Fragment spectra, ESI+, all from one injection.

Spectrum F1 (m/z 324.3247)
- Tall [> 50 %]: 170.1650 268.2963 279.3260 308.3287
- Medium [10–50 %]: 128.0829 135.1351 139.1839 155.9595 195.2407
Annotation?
Tentative composition C21H42NO+. This scan alone may not settle the call. Much of the strong signal is not assigned to this ion. It comes off at 2129 s.

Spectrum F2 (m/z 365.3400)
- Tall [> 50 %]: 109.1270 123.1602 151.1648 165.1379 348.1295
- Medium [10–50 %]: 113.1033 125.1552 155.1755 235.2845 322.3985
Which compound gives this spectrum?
The ion is C24H45O2+. This scan alone may not settle the call. Much of the strong signal is not assigned to this ion. It comes off at 2134 s.

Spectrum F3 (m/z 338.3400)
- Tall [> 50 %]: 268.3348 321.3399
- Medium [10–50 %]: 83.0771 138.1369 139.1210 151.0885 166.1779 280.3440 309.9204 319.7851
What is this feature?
Tentative composition C22H44NO+. This scan alone may not settle the call. Much of the strong signal is not assigned to this ion. It comes off at 2141 s.

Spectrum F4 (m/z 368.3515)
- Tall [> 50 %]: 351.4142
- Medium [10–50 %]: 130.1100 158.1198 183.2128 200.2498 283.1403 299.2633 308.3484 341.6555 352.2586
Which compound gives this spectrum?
Tentative composition C23H46NO2+. This scan alone may not settle the call. Much of the strong signal is not assigned to this ion. It comes off at 2142 s.

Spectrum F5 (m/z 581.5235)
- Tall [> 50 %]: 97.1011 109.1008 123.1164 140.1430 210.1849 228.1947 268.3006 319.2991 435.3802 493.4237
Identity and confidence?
Candidate ion formulas, none certain: C35H69N2O4+ (87% of fragment height). Assuming C35H69N2O4+: fragments: 493.4237 C31H57O4+, 319.2991 C22H39O+, 268.3006 C18H38N+, 228.1947 C13H26NO2+, 210.1849 C13H24NO+, 140.1430 C9H18N+, 123.1164 C9H15+, 109.1008 C8H13+, 97.1011 C7H13+. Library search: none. It comes off at 2144 s.

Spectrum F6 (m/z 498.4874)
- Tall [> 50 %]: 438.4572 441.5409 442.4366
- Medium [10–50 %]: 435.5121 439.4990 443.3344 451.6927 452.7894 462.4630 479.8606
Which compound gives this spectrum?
Tentative composition C31H64NO3+. It comes off at 2164 s.

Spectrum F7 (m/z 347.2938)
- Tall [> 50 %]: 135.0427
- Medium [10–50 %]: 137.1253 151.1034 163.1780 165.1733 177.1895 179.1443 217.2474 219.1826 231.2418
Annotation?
The ion is C23H39O2+. This scan alone may not settle the call. Much of the strong signal is not assigned to this ion. It comes off at 2170 s.

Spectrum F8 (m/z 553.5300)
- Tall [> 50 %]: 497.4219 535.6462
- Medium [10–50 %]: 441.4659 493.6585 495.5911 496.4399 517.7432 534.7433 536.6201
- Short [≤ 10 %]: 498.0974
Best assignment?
Likely inorganic or metal-containing ion. It comes off at 2176 s.

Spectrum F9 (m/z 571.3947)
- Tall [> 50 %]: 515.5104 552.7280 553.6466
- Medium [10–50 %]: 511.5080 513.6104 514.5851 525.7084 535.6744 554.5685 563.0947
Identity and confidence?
Tentative composition C33H56NaO6+. Another ion of the same compound would help confirm this. It comes off at 2180 s.

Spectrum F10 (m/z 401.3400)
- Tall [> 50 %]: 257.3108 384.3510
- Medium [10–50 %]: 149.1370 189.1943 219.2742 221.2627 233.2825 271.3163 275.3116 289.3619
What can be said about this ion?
The ion is C27H45O2+. This scan alone may not settle the call. Much of the strong signal is not assigned to this ion. It comes off at 2184 s.

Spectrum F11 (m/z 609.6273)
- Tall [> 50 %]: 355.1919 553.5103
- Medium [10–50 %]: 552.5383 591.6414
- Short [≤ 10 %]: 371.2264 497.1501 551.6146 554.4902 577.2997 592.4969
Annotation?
Likely siloxane background ion. This scan alone may not settle the call. It comes off at 2195 s.

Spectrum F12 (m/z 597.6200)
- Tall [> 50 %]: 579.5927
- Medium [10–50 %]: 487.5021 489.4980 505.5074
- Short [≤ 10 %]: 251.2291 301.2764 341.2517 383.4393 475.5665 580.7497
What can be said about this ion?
Likely inorganic or metal-containing ion. It comes off at 2201 s.

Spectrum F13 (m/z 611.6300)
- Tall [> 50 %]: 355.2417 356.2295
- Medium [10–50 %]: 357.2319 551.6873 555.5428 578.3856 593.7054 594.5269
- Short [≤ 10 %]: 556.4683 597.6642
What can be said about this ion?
Likely siloxane background ion. This scan alone may not settle the call. It comes off at 2204 s.

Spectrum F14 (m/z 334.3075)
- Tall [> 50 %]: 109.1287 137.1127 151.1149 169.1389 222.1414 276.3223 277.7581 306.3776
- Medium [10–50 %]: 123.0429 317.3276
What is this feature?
Tentative composition C22H40NO+. This scan alone may not settle the call. Much of the strong signal is not assigned to this ion. It comes off at 2205 s.

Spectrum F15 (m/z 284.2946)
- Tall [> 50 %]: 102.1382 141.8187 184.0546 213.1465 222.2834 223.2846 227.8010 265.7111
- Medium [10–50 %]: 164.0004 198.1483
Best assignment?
Tentative composition C18H38NO+. Much of the strong signal is not assigned to this ion. It comes off at 2216 s.

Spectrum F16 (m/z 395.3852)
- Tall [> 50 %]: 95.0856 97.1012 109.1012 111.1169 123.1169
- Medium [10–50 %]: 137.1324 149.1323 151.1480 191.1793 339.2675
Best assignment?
Likely formula C26H50O2 ([M+H]+, ion C26H51O2+). It comes off at 2243 s.
Assigned peaks: 95.0856 = C7H11+; 97.1012 = C7H13+; 109.1012 = C8H13+; 111.1169 = C8H15+; 123.1169 = C9H15+; 137.1324 = C10H17+; 149.1323 = C11H17+; 151.1480 = C11H19+; 191.1793 = C14H23+

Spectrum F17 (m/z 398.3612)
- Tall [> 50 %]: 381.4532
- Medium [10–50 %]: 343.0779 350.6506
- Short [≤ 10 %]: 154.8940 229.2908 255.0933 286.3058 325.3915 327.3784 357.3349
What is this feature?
The ion is C24H48NO3+. This scan alone may not settle the call. Much of the strong signal is not assigned to this ion. It comes off at 2247 s.

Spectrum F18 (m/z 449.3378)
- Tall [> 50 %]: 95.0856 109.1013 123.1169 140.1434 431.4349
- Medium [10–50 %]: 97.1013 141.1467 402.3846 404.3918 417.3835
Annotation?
Fragments with one fitting formula: 140.1434 C9H18N+, 123.1169 C9H15+, 109.1013 C8H13+, 97.1013 C7H13+, 95.0856 C7H11+. Candidate ion formulas, none certain: C26H45N2O4+ (66% of fragment height). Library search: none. It comes off at 2262 s.

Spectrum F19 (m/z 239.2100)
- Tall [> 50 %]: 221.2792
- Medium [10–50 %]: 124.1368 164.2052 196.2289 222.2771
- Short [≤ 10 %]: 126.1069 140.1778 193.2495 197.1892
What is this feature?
The ion is C14H27N2O+. This scan alone may not settle the call. Much of the strong signal is not assigned to this ion. It comes off at 2272 s.

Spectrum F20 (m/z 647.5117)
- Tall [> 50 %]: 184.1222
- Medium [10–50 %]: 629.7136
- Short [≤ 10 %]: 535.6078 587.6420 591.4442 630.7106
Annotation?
Likely inorganic or metal-containing ion. It comes off at 2273 s.

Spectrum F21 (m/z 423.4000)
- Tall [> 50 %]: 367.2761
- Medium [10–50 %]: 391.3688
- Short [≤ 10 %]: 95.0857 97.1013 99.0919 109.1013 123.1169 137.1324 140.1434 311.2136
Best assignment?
Fragments with one fitting formula: 140.1434 C9H18N+, 137.1324 C10H17+, 123.1169 C9H15+, 109.1013 C8H13+, 97.1013 C7H13+, 95.0857 C7H11+. No confident formula. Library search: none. It comes off at 2300 s.

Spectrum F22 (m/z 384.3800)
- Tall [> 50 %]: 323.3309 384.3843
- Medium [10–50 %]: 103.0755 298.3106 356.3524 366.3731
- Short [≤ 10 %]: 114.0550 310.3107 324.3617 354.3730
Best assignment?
Likely formula C24H49NO2 ([M+H]+, ion C24H50NO2+). It comes off at 2308 s.
Assigned peaks: 103.0755 = C5H11O2+; 298.3106 = C19H40NO+ (loss of C5H10O); 310.3107 = C20H40NO+ (loss of C4H10O); 323.3309 = C22H43O+ (loss of C2H7NO); 324.3617 = C22H46N+ (loss of C2H4O2); 354.3730 = C23H48NO+ (loss of CH2O); 356.3524 = C22H46NO2+ (loss of C2H4); 366.3731 = C24H48NO+ (loss of H2O); 384.3843 = precursor
Possible structures for C24H49NO2 [M+H]+ (probability): 0.29 NAE 22:0, CCCCCCCCCCCCCCCCCCCCCC(=O)NCCO; 0.71 other

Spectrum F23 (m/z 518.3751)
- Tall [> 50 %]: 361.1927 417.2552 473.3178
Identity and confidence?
Neutral losses: C2H7N to 473.3178. Candidate ion formulas, none certain: C31H53NO3P+ (100% of fragment height). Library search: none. It comes off at 2317 s.

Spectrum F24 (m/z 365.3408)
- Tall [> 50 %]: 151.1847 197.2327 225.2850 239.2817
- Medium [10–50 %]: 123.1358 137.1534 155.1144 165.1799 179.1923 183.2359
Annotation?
The ion is C24H45O2+. This scan alone may not settle the call. Much of the strong signal is not assigned to this ion. It comes off at 2339 s.

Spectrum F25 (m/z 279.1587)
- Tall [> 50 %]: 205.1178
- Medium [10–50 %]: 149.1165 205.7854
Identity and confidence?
Tentative composition C16H23O4+. Much of the strong signal is not assigned to this ion. It comes off at 2340 s.

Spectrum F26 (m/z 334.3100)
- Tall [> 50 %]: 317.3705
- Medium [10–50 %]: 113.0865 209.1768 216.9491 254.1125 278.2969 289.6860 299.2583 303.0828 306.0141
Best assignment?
Tentative composition C22H40NO+. This scan alone may not settle the call. Much of the strong signal is not assigned to this ion. It comes off at 2344 s.

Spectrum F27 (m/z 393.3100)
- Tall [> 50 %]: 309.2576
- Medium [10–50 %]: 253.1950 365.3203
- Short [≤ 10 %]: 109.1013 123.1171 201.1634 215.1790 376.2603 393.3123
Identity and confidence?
Candidate ion formulas, none certain: C23H41N2O3+ (58% of fragment height). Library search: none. It comes off at 2347 s.

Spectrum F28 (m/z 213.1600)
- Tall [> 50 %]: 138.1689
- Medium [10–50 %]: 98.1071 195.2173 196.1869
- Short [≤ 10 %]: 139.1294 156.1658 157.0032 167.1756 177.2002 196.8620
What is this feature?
The ion is C11H21N2O2+. This scan alone may not settle the call. Much of the strong signal is not assigned to this ion. It comes off at 2352 s.

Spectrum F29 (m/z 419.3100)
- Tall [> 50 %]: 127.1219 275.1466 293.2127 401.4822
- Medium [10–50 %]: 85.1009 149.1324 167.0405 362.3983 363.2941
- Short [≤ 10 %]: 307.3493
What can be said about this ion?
Tentative composition C18H35N12+. This scan alone may not settle the call. It comes off at 2355 s.

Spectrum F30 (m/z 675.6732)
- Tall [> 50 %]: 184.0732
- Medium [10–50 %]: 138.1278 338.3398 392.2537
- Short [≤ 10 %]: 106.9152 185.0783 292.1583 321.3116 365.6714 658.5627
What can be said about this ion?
Fragments with one fitting formula: 138.1278 C9H16N+. No confident formula. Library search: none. It comes off at 2360 s.

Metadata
Sample origin: Homo sapiens
Acquired on: LTQ Orbitrap Velos
Sample metadata: material: primary human airway epithelial cells; treatment: icMERS-CoV infection; method: lipidomics LC-MS/MS positive mode, HSS T3 column, LTQ Orbitrap Velos; time: 12 h
Project: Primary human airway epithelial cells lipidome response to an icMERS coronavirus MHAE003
